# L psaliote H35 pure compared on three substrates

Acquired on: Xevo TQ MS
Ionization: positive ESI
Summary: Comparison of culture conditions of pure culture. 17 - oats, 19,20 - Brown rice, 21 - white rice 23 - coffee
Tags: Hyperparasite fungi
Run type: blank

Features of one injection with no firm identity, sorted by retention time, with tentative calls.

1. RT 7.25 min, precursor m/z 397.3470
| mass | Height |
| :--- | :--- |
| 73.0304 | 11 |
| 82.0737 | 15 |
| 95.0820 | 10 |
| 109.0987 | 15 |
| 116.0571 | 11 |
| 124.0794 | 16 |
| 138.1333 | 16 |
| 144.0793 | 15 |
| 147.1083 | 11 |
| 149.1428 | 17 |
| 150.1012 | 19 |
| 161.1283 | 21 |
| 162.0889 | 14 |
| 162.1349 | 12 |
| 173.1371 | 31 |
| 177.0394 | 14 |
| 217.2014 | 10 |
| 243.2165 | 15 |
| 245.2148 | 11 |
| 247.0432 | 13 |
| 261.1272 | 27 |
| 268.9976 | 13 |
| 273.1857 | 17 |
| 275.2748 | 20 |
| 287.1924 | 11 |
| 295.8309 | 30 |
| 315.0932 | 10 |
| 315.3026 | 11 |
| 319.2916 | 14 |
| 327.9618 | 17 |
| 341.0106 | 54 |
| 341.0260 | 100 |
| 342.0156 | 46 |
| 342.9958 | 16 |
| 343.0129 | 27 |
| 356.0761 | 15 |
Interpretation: The ion is C28H45O+. A better scan would help confirm this.

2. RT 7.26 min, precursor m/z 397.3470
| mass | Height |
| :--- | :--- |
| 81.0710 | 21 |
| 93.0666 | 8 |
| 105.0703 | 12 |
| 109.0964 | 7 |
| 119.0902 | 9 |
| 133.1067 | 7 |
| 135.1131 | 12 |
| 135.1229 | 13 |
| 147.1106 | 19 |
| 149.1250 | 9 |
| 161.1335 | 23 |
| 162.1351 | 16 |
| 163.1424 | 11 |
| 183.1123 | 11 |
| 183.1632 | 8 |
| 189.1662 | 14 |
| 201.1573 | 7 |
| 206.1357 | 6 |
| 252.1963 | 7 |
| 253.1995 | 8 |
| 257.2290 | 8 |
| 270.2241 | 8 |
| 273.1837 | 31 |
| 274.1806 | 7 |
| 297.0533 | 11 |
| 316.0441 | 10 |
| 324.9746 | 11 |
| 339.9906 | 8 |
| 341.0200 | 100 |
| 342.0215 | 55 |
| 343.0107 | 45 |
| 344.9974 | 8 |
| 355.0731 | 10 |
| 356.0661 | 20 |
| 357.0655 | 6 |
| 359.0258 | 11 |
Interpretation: The ion is C28H45O+. A better scan would help confirm this. Much of the strong signal is not assigned to this ion.

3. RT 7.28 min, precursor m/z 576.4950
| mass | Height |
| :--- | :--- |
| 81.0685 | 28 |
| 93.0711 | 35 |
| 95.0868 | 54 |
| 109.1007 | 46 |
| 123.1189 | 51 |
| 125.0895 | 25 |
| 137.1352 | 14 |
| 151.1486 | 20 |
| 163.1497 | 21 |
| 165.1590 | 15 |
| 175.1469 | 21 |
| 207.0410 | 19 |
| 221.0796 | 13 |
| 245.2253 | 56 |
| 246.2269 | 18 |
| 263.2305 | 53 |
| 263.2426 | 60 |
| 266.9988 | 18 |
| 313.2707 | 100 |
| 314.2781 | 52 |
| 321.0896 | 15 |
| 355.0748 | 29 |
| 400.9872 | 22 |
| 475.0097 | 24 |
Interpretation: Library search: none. No formula scored well.

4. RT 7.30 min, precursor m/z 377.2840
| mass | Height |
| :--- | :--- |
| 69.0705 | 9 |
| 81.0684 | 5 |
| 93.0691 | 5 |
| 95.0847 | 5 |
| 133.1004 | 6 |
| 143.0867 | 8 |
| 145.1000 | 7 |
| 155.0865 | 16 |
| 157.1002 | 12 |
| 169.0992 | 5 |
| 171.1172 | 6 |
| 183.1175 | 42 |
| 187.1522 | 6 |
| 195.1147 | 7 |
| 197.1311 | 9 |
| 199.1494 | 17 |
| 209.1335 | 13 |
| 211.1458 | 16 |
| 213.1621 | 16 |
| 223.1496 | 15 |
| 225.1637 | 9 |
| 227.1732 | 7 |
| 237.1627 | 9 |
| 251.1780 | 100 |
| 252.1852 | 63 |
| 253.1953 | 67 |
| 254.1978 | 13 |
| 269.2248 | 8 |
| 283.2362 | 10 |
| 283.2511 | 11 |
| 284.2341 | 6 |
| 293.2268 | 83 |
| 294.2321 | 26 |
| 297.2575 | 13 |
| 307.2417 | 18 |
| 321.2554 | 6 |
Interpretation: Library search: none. No formula scored well.

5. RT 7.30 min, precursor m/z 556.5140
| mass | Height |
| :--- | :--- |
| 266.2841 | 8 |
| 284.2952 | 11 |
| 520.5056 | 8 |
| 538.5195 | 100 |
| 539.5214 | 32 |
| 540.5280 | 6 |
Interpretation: Likely inorganic or metal-containing ion.

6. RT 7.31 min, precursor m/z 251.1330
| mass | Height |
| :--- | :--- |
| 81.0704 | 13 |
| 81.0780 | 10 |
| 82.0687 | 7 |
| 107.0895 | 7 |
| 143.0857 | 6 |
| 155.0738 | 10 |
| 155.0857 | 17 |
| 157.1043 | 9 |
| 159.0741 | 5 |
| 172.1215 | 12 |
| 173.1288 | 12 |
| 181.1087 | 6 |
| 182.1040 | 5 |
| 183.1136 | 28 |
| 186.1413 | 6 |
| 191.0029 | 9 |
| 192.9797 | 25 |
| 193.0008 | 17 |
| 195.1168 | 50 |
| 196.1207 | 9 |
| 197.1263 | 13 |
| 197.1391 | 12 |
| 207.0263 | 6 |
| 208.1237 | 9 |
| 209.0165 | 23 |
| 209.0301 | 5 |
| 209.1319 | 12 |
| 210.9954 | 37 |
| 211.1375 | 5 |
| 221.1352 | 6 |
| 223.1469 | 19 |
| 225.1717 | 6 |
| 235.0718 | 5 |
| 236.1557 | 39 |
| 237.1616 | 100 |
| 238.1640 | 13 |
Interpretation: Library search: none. No formula scored well.

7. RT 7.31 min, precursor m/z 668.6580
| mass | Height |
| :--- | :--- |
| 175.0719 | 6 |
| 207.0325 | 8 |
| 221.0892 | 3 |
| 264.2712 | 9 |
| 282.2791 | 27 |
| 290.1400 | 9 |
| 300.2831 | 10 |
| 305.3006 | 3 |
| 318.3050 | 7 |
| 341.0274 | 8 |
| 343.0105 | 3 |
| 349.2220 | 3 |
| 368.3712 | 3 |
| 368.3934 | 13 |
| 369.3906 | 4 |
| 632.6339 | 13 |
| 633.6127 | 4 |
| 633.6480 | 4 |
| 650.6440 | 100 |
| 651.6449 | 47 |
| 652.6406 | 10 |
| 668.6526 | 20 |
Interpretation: Tentatively the lipid Cer 42:0;O3 (C42H85NO4, [M+H]+). A better scan would help confirm this.
Fragment ions: 668.6526: C42H86NO4+ (precursor); 650.6440: C42H84NO3+; 632.6339: C42H82NO2+; 282.2791: C18H36NO+

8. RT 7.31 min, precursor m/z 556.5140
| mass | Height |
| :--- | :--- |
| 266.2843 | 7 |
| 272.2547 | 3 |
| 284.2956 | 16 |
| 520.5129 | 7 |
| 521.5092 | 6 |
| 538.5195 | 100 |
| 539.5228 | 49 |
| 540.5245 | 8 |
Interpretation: Likely inorganic or metal-containing ion.

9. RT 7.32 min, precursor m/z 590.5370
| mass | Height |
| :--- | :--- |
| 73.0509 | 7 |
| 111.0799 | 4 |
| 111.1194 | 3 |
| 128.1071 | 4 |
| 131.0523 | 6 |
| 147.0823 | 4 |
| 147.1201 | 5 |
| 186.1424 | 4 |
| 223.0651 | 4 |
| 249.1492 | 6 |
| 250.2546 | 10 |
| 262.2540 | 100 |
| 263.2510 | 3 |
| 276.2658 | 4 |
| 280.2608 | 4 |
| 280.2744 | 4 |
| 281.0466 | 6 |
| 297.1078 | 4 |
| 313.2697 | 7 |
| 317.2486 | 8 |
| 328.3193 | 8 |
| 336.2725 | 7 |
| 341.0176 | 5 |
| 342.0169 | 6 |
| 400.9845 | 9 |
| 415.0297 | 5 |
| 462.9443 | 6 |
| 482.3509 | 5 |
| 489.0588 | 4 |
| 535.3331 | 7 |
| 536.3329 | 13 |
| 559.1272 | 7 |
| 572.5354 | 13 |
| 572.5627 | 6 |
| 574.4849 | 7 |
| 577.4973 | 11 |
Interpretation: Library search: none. Tentative formulas, best first: C34H72NO6+, score 0.20.

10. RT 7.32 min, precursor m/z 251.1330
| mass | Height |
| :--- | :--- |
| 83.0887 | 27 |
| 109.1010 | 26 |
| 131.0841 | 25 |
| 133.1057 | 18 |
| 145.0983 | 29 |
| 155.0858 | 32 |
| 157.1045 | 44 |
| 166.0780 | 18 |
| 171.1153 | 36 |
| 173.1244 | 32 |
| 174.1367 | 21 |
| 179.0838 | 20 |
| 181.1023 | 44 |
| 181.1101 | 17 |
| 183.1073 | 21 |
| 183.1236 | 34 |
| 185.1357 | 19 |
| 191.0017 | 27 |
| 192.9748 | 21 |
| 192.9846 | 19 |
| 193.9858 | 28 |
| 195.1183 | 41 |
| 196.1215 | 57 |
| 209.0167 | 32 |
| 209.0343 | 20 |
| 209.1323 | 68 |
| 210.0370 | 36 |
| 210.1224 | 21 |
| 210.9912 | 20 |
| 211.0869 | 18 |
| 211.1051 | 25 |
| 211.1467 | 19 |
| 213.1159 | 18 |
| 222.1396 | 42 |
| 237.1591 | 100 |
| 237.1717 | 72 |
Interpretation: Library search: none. No formula scored well.

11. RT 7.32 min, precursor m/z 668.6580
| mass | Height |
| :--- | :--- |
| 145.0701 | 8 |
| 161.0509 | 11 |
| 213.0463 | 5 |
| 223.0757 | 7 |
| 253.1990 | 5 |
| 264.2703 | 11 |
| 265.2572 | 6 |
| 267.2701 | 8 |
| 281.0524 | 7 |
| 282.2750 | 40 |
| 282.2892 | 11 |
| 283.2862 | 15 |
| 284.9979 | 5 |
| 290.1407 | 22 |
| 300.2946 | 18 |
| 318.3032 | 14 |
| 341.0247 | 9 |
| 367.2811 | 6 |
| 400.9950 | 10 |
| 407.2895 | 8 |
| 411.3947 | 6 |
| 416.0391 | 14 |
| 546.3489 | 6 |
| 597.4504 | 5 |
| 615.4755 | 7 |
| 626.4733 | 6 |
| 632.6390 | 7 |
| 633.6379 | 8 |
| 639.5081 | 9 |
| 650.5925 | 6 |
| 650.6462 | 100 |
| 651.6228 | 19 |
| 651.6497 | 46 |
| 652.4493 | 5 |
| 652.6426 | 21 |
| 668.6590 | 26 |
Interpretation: Likely the lipid Cer 42:0;O3 (C42H85NO4, [M+H]+).

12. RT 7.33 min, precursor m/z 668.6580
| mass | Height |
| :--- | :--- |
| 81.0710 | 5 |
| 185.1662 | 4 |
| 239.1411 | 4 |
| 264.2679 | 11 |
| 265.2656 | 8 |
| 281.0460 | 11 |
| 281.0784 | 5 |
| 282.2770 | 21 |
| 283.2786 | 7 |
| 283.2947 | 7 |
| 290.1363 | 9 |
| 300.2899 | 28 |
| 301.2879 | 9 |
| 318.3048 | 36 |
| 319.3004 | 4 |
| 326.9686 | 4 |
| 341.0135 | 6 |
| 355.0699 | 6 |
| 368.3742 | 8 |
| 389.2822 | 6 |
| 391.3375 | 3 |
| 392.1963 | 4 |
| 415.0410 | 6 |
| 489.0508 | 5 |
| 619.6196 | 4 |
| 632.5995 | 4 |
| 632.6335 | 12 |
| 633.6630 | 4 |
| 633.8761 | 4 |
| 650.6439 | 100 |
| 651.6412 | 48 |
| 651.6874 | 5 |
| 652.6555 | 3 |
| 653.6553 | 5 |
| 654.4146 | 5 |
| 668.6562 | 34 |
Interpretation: Tentatively the lipid Cer 42:0;O3 (C42H85NO4, [M+H]+). A better scan would help confirm this.
Fragment ions: 668.6562: C42H86NO4+ (precursor); 650.6439: C42H84NO3+; 632.6335: C42H82NO2+; 300.2899: C18H38NO2+; 81.0710: C6H9+

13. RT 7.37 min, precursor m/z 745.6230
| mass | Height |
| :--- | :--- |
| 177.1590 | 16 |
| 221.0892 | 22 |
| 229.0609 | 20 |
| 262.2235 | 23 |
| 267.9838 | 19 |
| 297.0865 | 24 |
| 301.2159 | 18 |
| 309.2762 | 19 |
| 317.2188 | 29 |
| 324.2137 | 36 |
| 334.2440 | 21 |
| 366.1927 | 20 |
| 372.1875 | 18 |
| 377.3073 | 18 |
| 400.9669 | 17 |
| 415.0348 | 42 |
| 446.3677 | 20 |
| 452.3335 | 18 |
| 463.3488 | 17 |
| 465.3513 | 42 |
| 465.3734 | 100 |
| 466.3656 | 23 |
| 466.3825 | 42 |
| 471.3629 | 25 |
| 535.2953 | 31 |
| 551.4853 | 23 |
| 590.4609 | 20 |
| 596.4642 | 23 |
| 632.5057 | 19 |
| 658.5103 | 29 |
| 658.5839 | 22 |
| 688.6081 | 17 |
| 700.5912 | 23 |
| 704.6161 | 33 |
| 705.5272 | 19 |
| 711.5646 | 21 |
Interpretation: Tentative composition C42H86N2O6P+. A better scan would help confirm this.

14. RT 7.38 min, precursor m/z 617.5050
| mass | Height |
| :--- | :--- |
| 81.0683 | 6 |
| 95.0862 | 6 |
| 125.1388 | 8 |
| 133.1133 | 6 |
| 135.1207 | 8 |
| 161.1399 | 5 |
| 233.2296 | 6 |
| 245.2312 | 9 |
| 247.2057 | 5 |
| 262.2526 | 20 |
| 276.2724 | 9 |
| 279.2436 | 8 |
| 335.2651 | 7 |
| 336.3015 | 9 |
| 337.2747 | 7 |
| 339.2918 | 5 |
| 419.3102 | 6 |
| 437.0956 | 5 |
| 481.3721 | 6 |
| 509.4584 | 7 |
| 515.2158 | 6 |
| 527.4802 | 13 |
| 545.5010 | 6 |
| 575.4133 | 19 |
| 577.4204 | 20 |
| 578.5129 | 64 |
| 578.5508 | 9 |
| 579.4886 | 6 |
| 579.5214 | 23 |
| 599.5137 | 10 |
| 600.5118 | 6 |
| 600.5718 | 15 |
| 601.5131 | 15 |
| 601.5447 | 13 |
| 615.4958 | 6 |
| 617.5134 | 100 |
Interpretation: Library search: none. No formula scored well.

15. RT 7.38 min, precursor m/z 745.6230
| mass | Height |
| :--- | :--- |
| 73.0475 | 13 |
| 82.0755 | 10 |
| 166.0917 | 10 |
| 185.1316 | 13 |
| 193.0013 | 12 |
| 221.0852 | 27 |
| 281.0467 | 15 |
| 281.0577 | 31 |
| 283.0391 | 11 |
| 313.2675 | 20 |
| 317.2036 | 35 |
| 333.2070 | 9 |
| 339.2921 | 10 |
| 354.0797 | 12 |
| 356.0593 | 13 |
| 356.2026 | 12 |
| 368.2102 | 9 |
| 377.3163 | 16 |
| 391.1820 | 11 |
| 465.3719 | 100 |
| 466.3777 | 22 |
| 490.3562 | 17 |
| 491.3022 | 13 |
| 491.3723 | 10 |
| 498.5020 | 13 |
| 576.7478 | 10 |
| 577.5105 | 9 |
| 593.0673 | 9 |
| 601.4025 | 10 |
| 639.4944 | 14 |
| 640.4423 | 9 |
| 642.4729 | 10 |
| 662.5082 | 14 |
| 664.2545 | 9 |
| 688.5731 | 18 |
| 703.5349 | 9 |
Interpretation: Tentatively the lipid SM 37:1;O2 (C42H85N2O6P, [M+H]+). A better scan would help confirm this.
Fragment ions: 577.5105: C32H70N2O4P+; 465.3719: C25H54O5P+; 377.3163: C23H41N2O2+; 193.0013: C4H6N2O5P+

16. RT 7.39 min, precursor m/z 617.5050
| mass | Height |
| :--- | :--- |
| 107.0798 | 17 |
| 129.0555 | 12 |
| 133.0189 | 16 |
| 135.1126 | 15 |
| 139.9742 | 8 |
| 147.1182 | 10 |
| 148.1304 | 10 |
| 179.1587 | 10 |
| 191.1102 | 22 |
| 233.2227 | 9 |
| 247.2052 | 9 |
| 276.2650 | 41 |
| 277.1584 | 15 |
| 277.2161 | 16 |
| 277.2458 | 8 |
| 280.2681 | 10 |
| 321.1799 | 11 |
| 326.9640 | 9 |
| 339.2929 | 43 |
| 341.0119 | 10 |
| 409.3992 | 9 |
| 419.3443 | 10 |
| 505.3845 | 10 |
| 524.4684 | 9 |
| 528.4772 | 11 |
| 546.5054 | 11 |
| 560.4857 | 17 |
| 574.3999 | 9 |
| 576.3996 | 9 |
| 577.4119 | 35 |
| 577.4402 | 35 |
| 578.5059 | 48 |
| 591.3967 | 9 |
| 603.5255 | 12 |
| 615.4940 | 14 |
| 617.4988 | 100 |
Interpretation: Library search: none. No formula scored well.
